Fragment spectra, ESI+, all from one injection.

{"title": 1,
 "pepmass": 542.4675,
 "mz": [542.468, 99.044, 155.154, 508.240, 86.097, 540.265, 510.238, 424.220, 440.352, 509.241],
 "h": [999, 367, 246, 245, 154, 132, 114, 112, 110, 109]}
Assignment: Fragments with one fitting formula: 155.154 C9H19N2+, 86.097 C5H12N+. Commonly read as 86.097 (leucine or isoleucine immonium), though other structures fit. Eluted at 518 s.

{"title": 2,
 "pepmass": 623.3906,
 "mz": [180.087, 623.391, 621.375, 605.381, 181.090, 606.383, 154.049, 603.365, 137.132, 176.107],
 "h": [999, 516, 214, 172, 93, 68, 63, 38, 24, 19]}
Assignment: Formula candidates: C33H55N2O9+ (89% of fragment height). Top candidate: [M+H]+ of C33H54N2O9. If C33H55N2O9+: peaks explained: 605.381 C33H53N2O8+, 180.087 C6H14NO5+, 154.049 C7H8NO3+. Precursor loses H2O to 605.381. Eluted at 512 s.

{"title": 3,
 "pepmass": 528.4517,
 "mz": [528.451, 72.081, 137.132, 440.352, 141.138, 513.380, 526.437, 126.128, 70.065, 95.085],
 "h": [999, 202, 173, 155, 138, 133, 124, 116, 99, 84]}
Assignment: Formula candidates: C33H58N3O2+ (77% of fragment height). Fragments with one fitting formula: 141.138 C8H17N2+, 126.128 C8H16N+, 95.085 C7H11+, 72.081 C4H10N+, 70.065 C4H8N+. Commonly read as 70.065 (proline immonium), though other structures fit. Eluted at 541 s.

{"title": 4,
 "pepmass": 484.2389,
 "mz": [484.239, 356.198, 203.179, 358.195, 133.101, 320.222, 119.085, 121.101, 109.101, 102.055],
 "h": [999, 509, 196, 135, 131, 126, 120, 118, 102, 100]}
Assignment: Fragments with one fitting formula: 133.101 C10H13+, 119.085 C9H11+, 109.101 C8H13+, 102.055 C4H8NO2+. Eluted at 512 s.

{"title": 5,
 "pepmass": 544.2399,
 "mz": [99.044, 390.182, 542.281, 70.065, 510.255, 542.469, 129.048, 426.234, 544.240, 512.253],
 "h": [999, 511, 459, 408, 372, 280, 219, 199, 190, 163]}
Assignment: Precursor loses H2S to 510.255. Fragments with one fitting formula: 70.065 C4H8N+. Commonly read as 70.065 (proline immonium), though other structures fit. Eluted at 535 s.

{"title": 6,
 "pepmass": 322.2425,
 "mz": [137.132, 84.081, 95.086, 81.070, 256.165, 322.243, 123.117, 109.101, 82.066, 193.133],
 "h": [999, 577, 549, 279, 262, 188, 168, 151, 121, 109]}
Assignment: Fragments with one fitting formula: 109.101 C8H13+, 95.086 C7H11+, 84.081 C5H10N+, 82.066 C5H8N+, 81.070 C6H9+. Commonly read as 84.081 (lysine or pipecolate immonium), though other structures fit. Eluted at 503 s.

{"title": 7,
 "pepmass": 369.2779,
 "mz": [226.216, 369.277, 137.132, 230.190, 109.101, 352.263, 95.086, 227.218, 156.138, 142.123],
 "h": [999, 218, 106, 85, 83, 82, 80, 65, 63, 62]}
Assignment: Fragments with one fitting formula: 109.101 C8H13+, 95.086 C7H11+. Eluted at 506 s.

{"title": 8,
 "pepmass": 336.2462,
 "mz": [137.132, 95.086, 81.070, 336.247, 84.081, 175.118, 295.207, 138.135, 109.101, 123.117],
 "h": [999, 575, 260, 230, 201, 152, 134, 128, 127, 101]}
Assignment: Formula candidates: C19H34N3S+ (69% of fragment height). Fragments with one fitting formula: 109.101 C8H13+, 95.086 C7H11+, 84.081 C5H10N+, 81.070 C6H9+. Commonly read as 84.081 (lysine or pipecolate immonium), though other structures fit. Eluted at 510 s.

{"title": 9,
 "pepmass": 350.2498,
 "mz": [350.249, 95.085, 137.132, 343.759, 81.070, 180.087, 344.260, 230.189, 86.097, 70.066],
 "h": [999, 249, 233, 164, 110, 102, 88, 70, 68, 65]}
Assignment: Fragments with one fitting formula: 95.085 C7H11+, 86.097 C5H12N+, 81.070 C6H9+, 70.066 C4H8N+. Commonly read as 86.097 (leucine or isoleucine immonium), 70.066 (proline immonium), though other structures fit. Eluted at 514 s.

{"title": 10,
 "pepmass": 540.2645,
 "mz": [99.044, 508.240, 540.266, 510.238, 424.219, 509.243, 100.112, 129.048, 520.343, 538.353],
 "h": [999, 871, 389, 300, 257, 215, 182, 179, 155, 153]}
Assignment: Precursor loses CH4O to 508.240. Fragments with one fitting formula: 100.112 C6H14N+. Eluted at 519 s.

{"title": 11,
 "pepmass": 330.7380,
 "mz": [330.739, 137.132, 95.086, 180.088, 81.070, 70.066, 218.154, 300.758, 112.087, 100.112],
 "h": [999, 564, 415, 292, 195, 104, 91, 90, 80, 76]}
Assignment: Fragments with one fitting formula: 100.112 C6H14N+, 95.086 C7H11+, 81.070 C6H9+, 70.066 C4H8N+. Commonly read as 70.066 (proline immonium), though other structures fit. Eluted at 531 s.

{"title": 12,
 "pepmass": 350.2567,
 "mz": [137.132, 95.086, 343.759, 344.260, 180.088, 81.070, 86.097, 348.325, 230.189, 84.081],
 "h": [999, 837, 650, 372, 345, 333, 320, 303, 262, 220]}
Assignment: Fragments with one fitting formula: 95.086 C7H11+, 86.097 C5H12N+, 84.081 C5H10N+, 81.070 C6H9+. Commonly read as 86.097 (leucine or isoleucine immonium), 84.081 (lysine or pipecolate immonium), though other structures fit. Eluted at 513 s.

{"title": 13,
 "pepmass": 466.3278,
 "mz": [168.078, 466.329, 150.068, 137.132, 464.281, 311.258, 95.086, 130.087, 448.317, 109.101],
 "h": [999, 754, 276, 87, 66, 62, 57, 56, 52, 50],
 "ion": ["C5H15NO3P+", "C23H49NO6P+ precursor", "", "", "", "C19H35O3+ (loss of C4H14NO3P)", "C7H11+", "C6H12NO2+", "C23H47NO5P+ (loss of H2O)", "C8H13+"]}
Assignment: C23H49NO6P+; most likely C23H48NO6P as [M+H]+. No structure assigned. Eluted at 540 s.
Possible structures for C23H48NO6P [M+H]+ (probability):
- Stellettacholine b, CC(C)CCCCCCCCCC(C)C(=O)OCC(O)COP(=O)([O-])CC[N+](C)(C)C 0.24
- CCCCCCCCCCCCCCC(=O)OCC(O)COP(=O)([O-])CC[N+](C)(C)C (in silico) 0.03
- none of these 0.73

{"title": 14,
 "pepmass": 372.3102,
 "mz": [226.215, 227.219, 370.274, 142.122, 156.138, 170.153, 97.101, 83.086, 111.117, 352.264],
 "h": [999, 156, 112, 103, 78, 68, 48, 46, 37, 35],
 "ion": ["C14H28NO+ (loss of C7H14O3)", "", "", "C8H16NO+", "C9H18NO+", "C10H20NO+", "C7H13+", "C6H11+", "", ""]}
Assignment: Ion formula probably C21H42NO4+. Eluted at 503 s.

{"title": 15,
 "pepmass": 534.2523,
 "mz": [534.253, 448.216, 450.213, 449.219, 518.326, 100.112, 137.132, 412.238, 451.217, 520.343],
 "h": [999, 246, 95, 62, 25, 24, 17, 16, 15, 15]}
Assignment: Formula candidates: C24H40NO12+ (83% of fragment height). Fragments with one fitting formula: 100.112 C6H14N+. Eluted at 518 s.

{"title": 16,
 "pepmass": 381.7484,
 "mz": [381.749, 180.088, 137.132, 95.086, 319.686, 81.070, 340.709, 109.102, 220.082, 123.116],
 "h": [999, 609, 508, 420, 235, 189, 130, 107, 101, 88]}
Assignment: Fragments with one fitting formula: 109.102 C8H13+, 95.086 C7H11+, 81.070 C6H9+. Eluted at 532 s.

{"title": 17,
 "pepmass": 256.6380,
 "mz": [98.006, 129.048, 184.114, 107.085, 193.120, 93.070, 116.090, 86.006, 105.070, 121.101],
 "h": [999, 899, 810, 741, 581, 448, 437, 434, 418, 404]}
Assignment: No confident match or formula. Eluted at 519 s.

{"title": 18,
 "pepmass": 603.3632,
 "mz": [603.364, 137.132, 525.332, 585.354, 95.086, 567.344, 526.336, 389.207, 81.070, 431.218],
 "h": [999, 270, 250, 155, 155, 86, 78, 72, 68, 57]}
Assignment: Formula candidates: C33H51N2O8+ (97% of fragment height). Precursor loses H2O to 585.354, 2 H2O to 567.344. Fragments with one fitting formula: 95.086 C7H11+, 81.070 C6H9+. Eluted at 539 s.

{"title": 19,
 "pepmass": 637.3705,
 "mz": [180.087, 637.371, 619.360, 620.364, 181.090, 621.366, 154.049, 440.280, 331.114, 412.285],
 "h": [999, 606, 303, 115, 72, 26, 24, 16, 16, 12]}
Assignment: Formula candidates: C33H53N2O10+ (95% of fragment height). Precursor loses H2O to 619.360. Eluted at 509 s.

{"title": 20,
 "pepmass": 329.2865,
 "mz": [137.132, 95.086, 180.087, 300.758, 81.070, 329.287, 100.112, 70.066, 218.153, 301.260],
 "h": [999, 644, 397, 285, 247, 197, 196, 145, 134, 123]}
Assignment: Fragments with one fitting formula: 100.112 C6H14N+, 95.086 C7H11+, 81.070 C6H9+, 70.066 C4H8N+. Eluted at 527 s.

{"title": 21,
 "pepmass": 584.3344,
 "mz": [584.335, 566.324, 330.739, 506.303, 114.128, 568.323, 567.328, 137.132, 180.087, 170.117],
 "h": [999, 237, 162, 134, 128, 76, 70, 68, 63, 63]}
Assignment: Precursor loses H2O to 566.324. Fragments with one fitting formula: 114.128 C7H16N+. Eluted at 527 s.

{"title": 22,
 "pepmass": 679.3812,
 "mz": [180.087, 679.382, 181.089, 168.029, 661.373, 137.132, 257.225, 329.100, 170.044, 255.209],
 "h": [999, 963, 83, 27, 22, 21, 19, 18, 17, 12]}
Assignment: Formula candidates: C35H55N2O11+ (100% of fragment height). Eluted at 521 s.

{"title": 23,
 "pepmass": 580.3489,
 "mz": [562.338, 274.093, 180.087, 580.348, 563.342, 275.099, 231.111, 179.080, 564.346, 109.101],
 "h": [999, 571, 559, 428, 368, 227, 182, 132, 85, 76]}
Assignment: Formula candidates: C31H50NO9+ (90% of fragment height); C29H51NNaO9+ (91% of fragment height). If C31H50NO9+: assigned ions: 562.338 C31H48NO8+, 274.093 C11H16NO7+, 180.087 C6H14NO5+, 109.101 C8H13+. Precursor loses H2O to 562.338. Eluted at 523 s.

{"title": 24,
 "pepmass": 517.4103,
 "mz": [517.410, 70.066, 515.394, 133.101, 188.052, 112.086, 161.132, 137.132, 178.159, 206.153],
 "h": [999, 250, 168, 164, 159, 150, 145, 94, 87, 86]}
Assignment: Formula candidates: C30H53N4O3+ (93% of fragment height). Fragments with one fitting formula: 161.132 C12H17+, 133.101 C10H13+, 70.066 C4H8N+. Commonly read as 70.066 (proline immonium), though other structures fit. Eluted at 550 s.

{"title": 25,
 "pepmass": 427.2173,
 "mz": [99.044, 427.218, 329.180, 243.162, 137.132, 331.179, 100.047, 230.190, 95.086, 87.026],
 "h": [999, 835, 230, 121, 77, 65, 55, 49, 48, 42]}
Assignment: Formula candidates: C23H31N4O2S+ (93% of fragment height). Eluted at 507 s.

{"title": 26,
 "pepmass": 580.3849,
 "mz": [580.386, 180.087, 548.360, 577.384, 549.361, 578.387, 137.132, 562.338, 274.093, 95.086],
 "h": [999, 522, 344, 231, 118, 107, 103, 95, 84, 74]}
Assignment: Precursor loses CH4O to 548.360. Fragments with one fitting formula: 95.086 C7H11+. Eluted at 533 s.

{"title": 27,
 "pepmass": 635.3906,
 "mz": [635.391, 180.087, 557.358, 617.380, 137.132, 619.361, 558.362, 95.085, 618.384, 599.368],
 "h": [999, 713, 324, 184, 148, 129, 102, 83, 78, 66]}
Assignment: Formula candidates: C34H55N2O9+ (94% of fragment height). Precursor loses H2O to 617.380. Fragments with one fitting formula: 95.085 C7H11+. Eluted at 530 s.

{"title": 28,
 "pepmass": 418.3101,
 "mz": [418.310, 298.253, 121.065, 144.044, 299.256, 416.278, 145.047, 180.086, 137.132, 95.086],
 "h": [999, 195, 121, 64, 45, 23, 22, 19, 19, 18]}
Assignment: Fragments with one fitting formula: 95.086 C7H11+. Eluted at 529 s.

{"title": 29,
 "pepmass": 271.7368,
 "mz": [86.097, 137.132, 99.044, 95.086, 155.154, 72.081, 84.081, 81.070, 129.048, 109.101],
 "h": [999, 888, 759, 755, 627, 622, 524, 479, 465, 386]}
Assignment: Unknown. Eluted at 519 s.

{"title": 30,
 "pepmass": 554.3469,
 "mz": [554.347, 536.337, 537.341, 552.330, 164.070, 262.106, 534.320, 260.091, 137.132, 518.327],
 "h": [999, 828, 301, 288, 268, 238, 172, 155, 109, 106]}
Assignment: Formula candidates: C26H53NO9P+ (97% of fragment height); C31H49NNaO6+ (97% of fragment height). Top candidate: [M+H]+ of C26H52NO9P. If C26H53NO9P+: main product ions: 536.337 C26H51NO8P+, 518.327 C26H49NO7P+, 164.070 C9H10NO2+. Precursor loses H2O to 536.337, 2 H2O to 518.327. Eluted at 512 s.

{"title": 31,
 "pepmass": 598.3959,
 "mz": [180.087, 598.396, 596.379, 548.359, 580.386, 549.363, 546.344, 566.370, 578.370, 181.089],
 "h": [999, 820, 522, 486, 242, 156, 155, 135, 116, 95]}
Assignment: Formula candidates: C32H56NO9+ (100% of fragment height). Top candidate: [M+H]+ of C32H55NO9. If C32H56NO9+: fragments: 580.386 C32H54NO8+, 566.370 C31H52NO8+, 548.359 C31H50NO7+, 546.344 C31H48NO7+, 180.087 C6H14NO5+. Precursor loses H2O to 580.386, CH4O to 566.370. Eluted at 506 s.

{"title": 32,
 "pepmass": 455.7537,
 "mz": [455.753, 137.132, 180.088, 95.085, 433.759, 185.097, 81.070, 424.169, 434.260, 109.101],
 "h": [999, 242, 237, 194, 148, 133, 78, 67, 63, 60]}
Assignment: Fragments with one fitting formula: 109.101 C8H13+, 95.085 C7H11+, 81.070 C6H9+. Eluted at 516 s.

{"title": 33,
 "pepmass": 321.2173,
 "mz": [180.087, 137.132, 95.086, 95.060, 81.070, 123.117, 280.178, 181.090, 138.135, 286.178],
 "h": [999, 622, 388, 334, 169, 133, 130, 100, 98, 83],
 "ion": ["", "", "C7H11+", "C5H7N2+", "C6H9+", "", "", "", "", "C18H24NO2+ (loss of H2O + NH3)"]}
Assignment: Ion formula probably C18H29N2O3+. Eluted at 526 s.

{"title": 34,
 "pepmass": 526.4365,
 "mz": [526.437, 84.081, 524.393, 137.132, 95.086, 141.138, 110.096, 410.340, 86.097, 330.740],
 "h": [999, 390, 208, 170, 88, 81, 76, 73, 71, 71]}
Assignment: Fragments with one fitting formula: 141.138 C8H17N2+, 110.096 C7H12N+, 95.086 C7H11+, 86.097 C5H12N+, 84.081 C5H10N+. Commonly read as 86.097 (leucine or isoleucine immonium), 84.081 (lysine or pipecolate immonium), though other structures fit. Eluted at 533 s.

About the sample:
Sample origin: Tethya (sponge)
Method: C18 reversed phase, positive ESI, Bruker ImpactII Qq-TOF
Extract: dichloromethane-methanol (1:1)
Setting: Solomon Islands
Material: frozen sponge tissue
Dataset: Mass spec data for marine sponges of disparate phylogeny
Keywords: Marine sponge, Natural products
